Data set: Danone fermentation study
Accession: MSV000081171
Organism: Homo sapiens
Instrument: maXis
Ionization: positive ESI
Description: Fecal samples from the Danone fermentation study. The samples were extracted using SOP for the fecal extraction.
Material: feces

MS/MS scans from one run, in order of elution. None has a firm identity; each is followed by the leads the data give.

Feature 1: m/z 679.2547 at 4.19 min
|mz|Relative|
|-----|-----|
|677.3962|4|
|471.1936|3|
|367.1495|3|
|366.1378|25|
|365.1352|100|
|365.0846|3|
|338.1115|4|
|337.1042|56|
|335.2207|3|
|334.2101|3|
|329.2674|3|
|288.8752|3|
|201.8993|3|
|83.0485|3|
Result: Formula candidates: C28H43N2O17+ (87% of fragment height).

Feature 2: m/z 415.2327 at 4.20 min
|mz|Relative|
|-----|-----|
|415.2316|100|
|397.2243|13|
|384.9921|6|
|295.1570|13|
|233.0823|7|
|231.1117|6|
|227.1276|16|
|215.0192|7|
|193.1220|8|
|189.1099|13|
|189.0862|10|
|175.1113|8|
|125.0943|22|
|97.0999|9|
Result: Ion formula C21H35O8+; adduct and structure open. This scan alone may not settle the call.

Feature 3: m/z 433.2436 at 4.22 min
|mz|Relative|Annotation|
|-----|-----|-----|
|431.2919|12||
|431.2450|13||
|416.2328|30||
|415.2332|100|C21H35O8+ (H2O lost)|
|397.2063|17||
|245.1392|64|C12H21O5+|
|228.1290|13||
|227.1240|40||
|215.0235|10||
|189.1117|28|C9H17O4+|
|171.1004|20|C9H15O3+|
|163.0735|16||
|125.0999|28||
|93.0692|14|C7H9+|
Result: Best ion formula, uncertain: C21H37O9+.

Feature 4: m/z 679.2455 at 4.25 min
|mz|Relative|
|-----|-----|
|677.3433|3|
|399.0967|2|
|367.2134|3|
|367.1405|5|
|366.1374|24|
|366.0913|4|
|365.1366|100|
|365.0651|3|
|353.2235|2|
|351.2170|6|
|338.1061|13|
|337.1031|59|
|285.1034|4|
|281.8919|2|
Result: Best ion formula, uncertain: C35H35N8O5S+. This scan alone may not settle the call.
Candidates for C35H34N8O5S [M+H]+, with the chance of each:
- [C-]#[N+]C(=Cc1cc2c(s1)-c1ccc(N(C)CCOC(=O)NCc3ccc(COc4nc(N)nc5nc[nH]c45)cc3)cc1C2(C)C)C(=O)OC 0.20
- COC(=O)C(C#N)=Cc1cc2c(s1)-c1ccc(N(C)CCOC(=O)NCc3ccc(COc4nc(N)nc5nc[nH]c45)cc3)cc1C2(C)C 0.11
- something else 0.69

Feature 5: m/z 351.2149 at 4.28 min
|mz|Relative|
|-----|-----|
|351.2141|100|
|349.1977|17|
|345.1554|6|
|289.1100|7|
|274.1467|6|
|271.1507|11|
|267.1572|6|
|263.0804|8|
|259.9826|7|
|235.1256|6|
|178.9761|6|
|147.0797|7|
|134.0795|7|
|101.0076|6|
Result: Best ion formula, uncertain: C20H31O5+. This scan alone may not settle the call.

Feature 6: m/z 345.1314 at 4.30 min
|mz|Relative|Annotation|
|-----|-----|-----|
|345.1322|47|C19H21O6+ (precursor)|
|343.2186|4||
|327.1849|5||
|325.1617|4||
|311.2386|4||
|293.2137|8||
|275.2024|4||
|197.0201|4||
|179.0678|9||
|164.0791|14||
|163.0750|100|C10H11O2+|
|149.0639|5||
|105.0334|18|C7H5O+|
|93.0723|4||
Result: C19H21O6+; most likely C19H20O6 as [M+H]+. No structure assigned. This scan alone may not settle the call.

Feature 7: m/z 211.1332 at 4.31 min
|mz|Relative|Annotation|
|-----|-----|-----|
|211.1315|30|C12H19O3+ (precursor)|
|193.1212|22|C12H17O2+ (H2O lost)|
|187.0969|5||
|150.0646|8||
|149.0587|100|C9H9O2+ (C3H10O lost)|
|149.0275|4||
|147.1141|5||
|147.0552|4||
|133.1012|6|C10H13+ (C2H6O3 lost)|
|128.0822|5||
|108.0634|4||
|106.0380|7||
|105.0327|30|C7H5O+|
|95.0457|5||
Result: C12H19O3+; most likely C12H18O3 as [M+H]+. No structure assigned. This scan alone may not settle the call.

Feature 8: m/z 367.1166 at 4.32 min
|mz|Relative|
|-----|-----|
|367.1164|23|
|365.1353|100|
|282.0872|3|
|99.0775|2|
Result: Best ion formula, uncertain: C19H20NaO6+. This scan alone may not settle the call. Some main peaks are unassigned, so the spectrum may be mixed.
